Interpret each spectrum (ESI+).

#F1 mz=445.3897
85.0993=5
98.9847=4
105.0449=4
105.0725=4
123.1147=6
133.0858=7
135.1178=11 "C10H15+"
137.1323=7 "C10H17+"
145.0347=5
145.1009=8 "C11H13+"
154.0670=6
165.0845=4
177.0895=10
179.0713=6
191.1118=5
202.1137=5
221.1235=4
231.1682=4
267.2099=5
273.1684=5
311.2950=5 "C20H39O2+"
339.3268=100 "C22H43O2+"
340.1805=7
340.3287=21
344.3358=5
426.3421=4
443.3391=7
443.3920=4
What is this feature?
Best ion formula, uncertain: C26H53O5+. (p = 0.59). RT = 7.6 min.
Possible structures for C26H52O5 [M+H]+ (probability): 2-[2-(2-hydroxyethoxy)ethoxy]ethyl icosanoate, CCCCCCCCCCCCCCCCCCCC(=O)OCCOCCOCCO (0.21); 2-[2-(2-hydroxyethoxy)ethoxy]ethyl 2,2-dihexyloctanoate, CCCCCCC(CCCCCC)(CCCCCC)C(=O)OCCOCCOCCO (0.08); CCCCC(CC)CC(CC)(CC(CC)CCCC)C(=O)OCCOCCOCCO (0.03); other (0.68)

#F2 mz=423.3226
81.0705=10 "C6H9+"
91.0543=9 "C7H7+"
95.0842=10
98.9857=18
116.9950=6
119.0848=7 "C9H11+"
123.1165=14 "C9H15+"
131.0836=7
137.0978=8
139.0788=9
147.1167=15 "C11H15+"
149.0918=10
165.0911=100 "C10H13O2+"
173.1440=8
175.0704=9
176.0819=10
177.1649=7 "C13H21+"
187.1489=7 "C14H19+"
189.1656=11
190.1000=7
203.1797=17 "C15H23+"
205.1267=16
206.1988=9
210.1407=9
271.1384=6
287.2191=8
421.3461=34
423.3227=7 "C29H43O2+ (precursor)"
Best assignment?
Best ion formula, uncertain: C29H43O2+. A better scan would help confirm this. (p = 0.79). RT = 7.9 min.
Possible structures (probability): Vatiquinone, CC(C)=CCCC(C)=CCCC(C)=CCCC(C)(O)CCC1=C(C)C(=O)C(C)=C(C)C1=O as [M+H-H2O]+ (0.18); CC(C)=CCCC(C)=CC=CC(C)=CCCC1(C)CCc2c(C)c(O)c(C)c(C)c2O1 as [M+H]+ (0.11); other (0.71)

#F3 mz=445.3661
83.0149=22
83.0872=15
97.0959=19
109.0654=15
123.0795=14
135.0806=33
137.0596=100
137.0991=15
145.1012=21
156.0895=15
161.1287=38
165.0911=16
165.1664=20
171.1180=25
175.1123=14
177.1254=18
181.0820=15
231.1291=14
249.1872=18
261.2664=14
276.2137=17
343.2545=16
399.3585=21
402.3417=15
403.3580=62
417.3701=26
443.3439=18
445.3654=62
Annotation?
Best ion formula, uncertain: C29H49O3+. A better scan would help confirm this. RT = 8.0 min

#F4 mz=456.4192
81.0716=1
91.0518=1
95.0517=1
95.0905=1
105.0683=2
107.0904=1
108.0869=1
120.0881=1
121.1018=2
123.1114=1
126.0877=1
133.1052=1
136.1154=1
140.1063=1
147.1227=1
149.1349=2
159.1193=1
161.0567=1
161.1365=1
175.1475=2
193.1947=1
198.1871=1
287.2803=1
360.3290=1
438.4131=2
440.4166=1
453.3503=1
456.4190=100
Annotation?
Best ion formula, uncertain: C31H54NO+. RT = 7.9 min

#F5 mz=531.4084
77.0052=7 "C2H5OS+"
83.0867=9 "C6H11+"
85.1002=26
99.1147=6
104.9997=100 "C3H5O2S+"
113.1322=9 "C8H17+"
123.0118=33 "C3H7O3S+"
125.1339=8
127.1500=10
169.1946=10 "C12H25+"
217.1344=5
247.2573=7
256.2673=8
257.2676=5
262.2466=7
263.2582=6
272.2624=13
273.1880=15 "C15H29O2S+"
274.1973=6
291.1958=9 "C18H27O3+"
345.2108=29 "C18H33O4S+"
346.2209=8
363.2276=6
510.4841=25
511.4942=19
528.4945=11
529.5074=6
531.4105=23 "C30H59O5S+ (precursor)"
Identity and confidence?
Likely CCCCCCCCCCCCOC(=O)CCSCCC(=O)OCCCCCCC(O)CCCCC or a close isomer (C30H58O5S, [M+H]+). Class: Carboxylic acids and derivatives. (p = 0.81). RT = 8.0 min

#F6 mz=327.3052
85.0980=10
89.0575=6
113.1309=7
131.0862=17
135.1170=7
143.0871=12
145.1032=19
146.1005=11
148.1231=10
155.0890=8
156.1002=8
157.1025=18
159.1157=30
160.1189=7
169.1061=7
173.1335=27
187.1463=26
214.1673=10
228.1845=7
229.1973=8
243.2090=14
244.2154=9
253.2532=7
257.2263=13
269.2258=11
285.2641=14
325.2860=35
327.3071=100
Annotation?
Best ion formula, uncertain: C24H39+. A better scan would help confirm this. RT = 7.5 min

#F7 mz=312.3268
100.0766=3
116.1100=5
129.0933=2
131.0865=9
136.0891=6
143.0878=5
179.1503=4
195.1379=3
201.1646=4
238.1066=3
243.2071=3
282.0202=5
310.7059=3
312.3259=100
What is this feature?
Best ion formula, uncertain: C20H42NO+. A better scan would help confirm this. RT = 7.4 min

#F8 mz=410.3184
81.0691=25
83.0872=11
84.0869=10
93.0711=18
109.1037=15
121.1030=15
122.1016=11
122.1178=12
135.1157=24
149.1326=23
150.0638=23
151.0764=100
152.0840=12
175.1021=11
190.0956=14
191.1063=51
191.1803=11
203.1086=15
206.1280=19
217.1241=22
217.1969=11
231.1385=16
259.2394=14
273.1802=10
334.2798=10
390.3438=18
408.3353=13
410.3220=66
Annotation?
Fragments with one fitting formula: 151.0764 C9H11O2+, 149.1326 C11H17+, 93.0711 C7H9+. No formula scored well. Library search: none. RT = 7.7 min

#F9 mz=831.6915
283.2633=98 "C18H35O2+"
284.2678=19
311.2939=100 "C20H39O2+"
312.2964=19
Annotation?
Best ion formula, uncertain: C48H95O10+. Another ion of the same compound would help confirm this. (p = 0.77). RT = 7.5 min

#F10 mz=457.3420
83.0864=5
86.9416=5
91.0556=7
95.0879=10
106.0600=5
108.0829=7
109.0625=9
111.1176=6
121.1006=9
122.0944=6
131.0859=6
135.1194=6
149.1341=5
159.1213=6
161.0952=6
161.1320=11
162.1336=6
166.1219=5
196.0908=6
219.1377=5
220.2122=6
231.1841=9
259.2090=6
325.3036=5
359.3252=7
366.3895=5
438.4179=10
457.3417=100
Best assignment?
Best ion formula, uncertain: C24H51NaO4P+. Another ion of the same compound would help confirm this. RT = 7.7 min

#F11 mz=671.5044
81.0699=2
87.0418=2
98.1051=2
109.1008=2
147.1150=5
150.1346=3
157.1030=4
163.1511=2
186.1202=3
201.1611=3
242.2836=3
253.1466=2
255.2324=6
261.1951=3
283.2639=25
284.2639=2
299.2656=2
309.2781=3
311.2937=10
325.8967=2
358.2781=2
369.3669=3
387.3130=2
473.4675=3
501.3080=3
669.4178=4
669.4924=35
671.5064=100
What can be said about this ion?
Fragments with one fitting formula: 109.1008 C8H13+, 81.0699 C6H9+. No formula scored well. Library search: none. RT = 7.8 min

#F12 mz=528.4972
77.0063=9
81.0723=6
83.0835=9
85.1012=5 "C6H13+"
95.0853=14 "C7H11+"
97.1012=21 "C7H13+"
100.0810=7
105.0004=67
109.1033=6
111.1173=8 "C8H15+"
113.1291=10
121.1010=5 "C9H13+"
123.0123=23
123.1175=7 "C9H15+"
137.1330=5 "C10H17+"
226.2530=12 "C15H32N+"
238.2514=7
239.2548=7
256.2622=31 "C16H34NO+"
272.2614=6
273.1838=12
345.2125=13
492.4865=10
493.4797=5
510.4217=5
510.4874=100 "C32H64NO3+ (H2O lost)"
511.4929=21
528.4998=29 "C32H66NO4+ (precursor)"
Identity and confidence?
Likely formula C32H65NO4 ([M+H]+, ion C32H66NO4+). (p = 0.77). RT = 8.1 min

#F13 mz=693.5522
81.0678=2
89.0577=8
95.0854=3
107.0462=2
117.0901=6 "C6H13O2+"
121.0994=3
133.0850=4
147.1113=3
149.1333=4
156.0984=3
177.1115=3
187.1481=2
229.1635=2
257.1927=2
299.2634=4
303.2454=2
308.2607=2
365.3473=2
367.2193=2
367.3581=100 "C24H47O2+"
368.3599=28
369.3671=3
371.2497=2
532.9473=3
552.5453=4
690.4888=3
691.4749=3
693.5577=12 "C38H77O10+ (precursor)"
Which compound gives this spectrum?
Tentatively CCCCCCCCCCCCCCCCCCCCCC(=O)OCCOCCOCCOCCOCCOCCOCCOCCO or a related isomer (C38H76O10, [M+H]+). (p = 0.62). RT = 7.7 min.
Possible structures for C38H76O10 [M+H]+ (probability): CCCCCCCCCCCCCCCCCCCCCC(=O)OCCOCCOCCOCCOCCOCCOCCOCCO (0.62); other (0.38)

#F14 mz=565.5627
109.1033=3
123.1166=5 "C9H15+"
155.0088=3
177.0492=4
195.1112=3
249.1393=3
266.2238=3
267.2035=4
279.2256=3
280.2371=4
281.2549=4
281.2939=22 "C18H37N2+"
282.2792=62 "C18H36NO+"
282.3397=3
283.2827=18
284.2917=3
294.0917=3
299.3035=30
300.3088=5
307.2217=3
309.3267=16 "C20H41N2+"
310.3112=100 "C20H40NO+"
311.3182=18
327.3324=23
328.3392=6
546.3483=3
549.5219=3
565.5660=40 "C36H73N2O2+ (precursor)"
Annotation?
Likely N-[2-(hexadecanoylamino)ethyl]octadecanamide, CCCCCCCCCCCCCCCCCC(=O)NCCNC(=O)CCCCCCCCCCCCCCC or a close isomer (C36H72N2O2, [M+H]+). (p = 0.71). RT = 7.9 min.
Possible structures for C36H72N2O2 [M+H]+ (probability): N-[2-(hexadecanoylamino)ethyl]octadecanamide, CCCCCCCCCCCCCCCCCC(=O)NCCNC(=O)CCCCCCCCCCCCCCC (0.71); other (0.29)

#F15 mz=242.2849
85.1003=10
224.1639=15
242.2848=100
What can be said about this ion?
Ion formula C16H36N+; adduct and structure open. A better scan would help confirm this. RT = 7.5 min

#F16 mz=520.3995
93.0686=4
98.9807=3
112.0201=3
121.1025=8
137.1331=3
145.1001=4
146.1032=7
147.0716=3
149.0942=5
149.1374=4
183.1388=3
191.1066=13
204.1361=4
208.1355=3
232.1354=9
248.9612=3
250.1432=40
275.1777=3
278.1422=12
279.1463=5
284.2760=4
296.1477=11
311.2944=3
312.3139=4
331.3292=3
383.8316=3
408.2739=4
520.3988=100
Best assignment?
Best ion formula, uncertain: C31H54NO5+. A better scan would help confirm this. RT = 7.5 min

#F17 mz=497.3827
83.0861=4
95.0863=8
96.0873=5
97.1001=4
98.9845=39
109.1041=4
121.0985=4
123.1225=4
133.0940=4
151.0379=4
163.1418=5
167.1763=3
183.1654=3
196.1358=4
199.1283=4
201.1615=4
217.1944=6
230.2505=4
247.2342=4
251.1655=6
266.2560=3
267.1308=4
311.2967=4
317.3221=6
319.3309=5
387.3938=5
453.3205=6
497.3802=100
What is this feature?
Fragments with one fitting formula: 95.0863 C7H11+, 83.0861 C6H11+. No formula scored well. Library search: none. RT = 7.4 min

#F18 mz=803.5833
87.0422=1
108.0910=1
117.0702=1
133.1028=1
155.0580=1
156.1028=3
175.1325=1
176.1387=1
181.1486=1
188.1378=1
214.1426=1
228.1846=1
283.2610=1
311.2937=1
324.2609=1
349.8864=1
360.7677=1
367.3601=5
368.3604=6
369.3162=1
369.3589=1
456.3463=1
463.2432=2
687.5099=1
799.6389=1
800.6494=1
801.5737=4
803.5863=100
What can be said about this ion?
Fragments with one fitting formula: 156.1028 C8H14NO2+, 117.0702 C9H9+. No formula scored well. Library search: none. RT = 7.5 min

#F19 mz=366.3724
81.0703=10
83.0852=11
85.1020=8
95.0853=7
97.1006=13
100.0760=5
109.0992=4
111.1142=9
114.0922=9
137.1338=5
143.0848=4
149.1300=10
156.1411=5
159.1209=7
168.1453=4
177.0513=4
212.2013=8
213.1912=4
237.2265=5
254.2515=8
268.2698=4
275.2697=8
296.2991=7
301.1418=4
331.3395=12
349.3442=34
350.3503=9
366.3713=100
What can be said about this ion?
Ion formula C24H48NO+; adduct and structure open. RT = 8.1 min

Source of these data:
Organism: Homo sapiens
Instrument: maXis
Study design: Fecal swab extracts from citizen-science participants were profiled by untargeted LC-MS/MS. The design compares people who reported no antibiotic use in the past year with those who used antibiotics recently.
Sample metadata: extract: 90% ethanol; material: feces (swab extract); method: RP C18 LC-MS/MS positive, maXis qTOF
Project: AMG 500 antibiotics 09222016
